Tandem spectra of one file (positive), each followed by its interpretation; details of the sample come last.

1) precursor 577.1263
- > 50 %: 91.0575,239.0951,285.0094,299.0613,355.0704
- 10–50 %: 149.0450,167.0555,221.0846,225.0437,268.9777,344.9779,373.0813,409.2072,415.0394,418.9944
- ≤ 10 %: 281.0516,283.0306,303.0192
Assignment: Reads as siloxane background ion. Confidence 0.95. Retention 7.5 min.

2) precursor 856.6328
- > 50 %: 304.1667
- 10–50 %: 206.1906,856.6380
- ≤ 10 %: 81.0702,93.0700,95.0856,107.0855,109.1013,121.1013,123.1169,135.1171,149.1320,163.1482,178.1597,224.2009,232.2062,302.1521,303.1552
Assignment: By mass alone: 163.1482 C12H19+, 95.0856 C7H11+, 81.0702 C6H9+. No formula scored well. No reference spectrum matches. Retention 7.7 min.

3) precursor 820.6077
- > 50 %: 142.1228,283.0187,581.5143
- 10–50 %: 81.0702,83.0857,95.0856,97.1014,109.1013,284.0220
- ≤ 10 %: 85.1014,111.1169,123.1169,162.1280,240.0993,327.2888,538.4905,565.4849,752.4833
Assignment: By mass alone: 142.1228 C8H16NO+, 109.1013 C8H13+, 97.1014 C7H13+, 95.0856 C7H11+, 81.0702 C6H9+. No formula scored well. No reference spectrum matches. Retention 7.7 min.

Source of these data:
Organism: Amycolatopsis
Acquired on: Q-Exactive
Preparation in this study: Cell culture extracts analysed by LC-MS/MS on a Q-Exactive instrument.
Study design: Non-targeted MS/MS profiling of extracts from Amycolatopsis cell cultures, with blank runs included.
This injection: method: Q-Exactive LC-MS/MS; material: cell culture extract
Dataset: Amycolatopsis Extracts
MassIVE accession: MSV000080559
